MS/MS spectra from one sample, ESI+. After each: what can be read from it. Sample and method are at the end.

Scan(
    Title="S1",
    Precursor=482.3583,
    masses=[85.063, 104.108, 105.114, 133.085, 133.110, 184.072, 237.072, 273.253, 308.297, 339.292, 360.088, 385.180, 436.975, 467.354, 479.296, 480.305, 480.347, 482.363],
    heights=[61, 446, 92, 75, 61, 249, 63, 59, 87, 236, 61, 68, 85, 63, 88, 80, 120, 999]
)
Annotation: Ion formula C24H53NO6P+; adduct and structure open. A better scan would help confirm this. RT 362 s.

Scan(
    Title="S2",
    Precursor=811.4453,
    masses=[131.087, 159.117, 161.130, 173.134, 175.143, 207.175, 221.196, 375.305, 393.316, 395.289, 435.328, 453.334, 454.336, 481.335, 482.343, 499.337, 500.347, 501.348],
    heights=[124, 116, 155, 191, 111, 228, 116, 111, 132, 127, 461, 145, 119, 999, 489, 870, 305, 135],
    ion=["", "C12H15+", "", "", "", "C14H23O+", "", "C28H39+", "C28H41O+", "", "C23H47O7+", "C30H45O3+", "", "C24H49O9+", "", "", "C31H48O5+•", ""]
)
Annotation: C42H67O15+; most likely C42H66O15 as [M+H]+. No structure assigned. Confidence 0.82. RT 263 s.
Candidates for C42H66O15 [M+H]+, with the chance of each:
- 0.30 Esculentoside C, COC(=O)C1(C)CCC2(C(=O)O)CCC3(C)C(=CCC4C5(C)CCC(OC6OCC(OC7OC(CO)C(O)C(O)C7O)C(O)C6O)C(C)(CO)C5CCC43C)C2C1
- 0.13 COC(=O)C1(C)CCC2(C(=O)OC3OC(CO)C(O)C(O)C3O)CCC3(C)C(=CCC4C5(C)CCC(OC6OCC(O)C(O)C6O)C(C)(CO)C5CCC43C)C2C1
- 0.08 COC(=O)C1(C)CCC2(C(=O)O)CCC3(C)C(=CCC4C5(C)CCC(OC6OCC(O)C(O)C6OC6OC(CO)C(O)C(O)C6O)C(C)(CO)C5CCC43C)C2C1
- 0.49 something else

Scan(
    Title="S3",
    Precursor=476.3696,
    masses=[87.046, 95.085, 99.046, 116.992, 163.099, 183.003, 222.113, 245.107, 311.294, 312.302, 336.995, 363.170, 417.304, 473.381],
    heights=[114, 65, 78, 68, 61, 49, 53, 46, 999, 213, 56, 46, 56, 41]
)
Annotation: Low-mass fragments fit 95.085 C7H11+. Formula candidates: C24H50N3O6+, score 0.16. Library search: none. RT 485 s.

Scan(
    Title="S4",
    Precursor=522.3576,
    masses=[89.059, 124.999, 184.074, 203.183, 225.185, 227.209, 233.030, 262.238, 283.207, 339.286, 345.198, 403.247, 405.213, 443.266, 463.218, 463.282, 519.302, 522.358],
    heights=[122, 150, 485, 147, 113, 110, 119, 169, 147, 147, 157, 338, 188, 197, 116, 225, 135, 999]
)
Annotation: Ion formula C26H53NO7P+; adduct and structure open. A better scan would help confirm this. RT 362 s.

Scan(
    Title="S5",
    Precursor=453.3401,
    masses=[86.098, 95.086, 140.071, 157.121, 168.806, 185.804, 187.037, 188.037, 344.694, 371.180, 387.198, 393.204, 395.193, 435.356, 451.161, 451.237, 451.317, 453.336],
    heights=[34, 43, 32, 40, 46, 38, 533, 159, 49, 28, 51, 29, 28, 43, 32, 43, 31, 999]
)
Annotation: Low-mass fragments fit 140.071 C7H10NO2+, 95.086 C7H11+. Formula: undetermined. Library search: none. RT 591 s.

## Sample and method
Source: Homo sapiens
MS platform: maXis impact HD
Study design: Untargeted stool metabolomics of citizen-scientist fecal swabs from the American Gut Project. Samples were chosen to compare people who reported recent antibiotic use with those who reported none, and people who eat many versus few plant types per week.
Extract: 90% ethanol-water
Method: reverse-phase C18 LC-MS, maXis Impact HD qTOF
Material: stool (fecal swab)
Title: American Gut Phase 1 - Metabolomics
Tags: human, stool, fecal, metabolome
MassIVE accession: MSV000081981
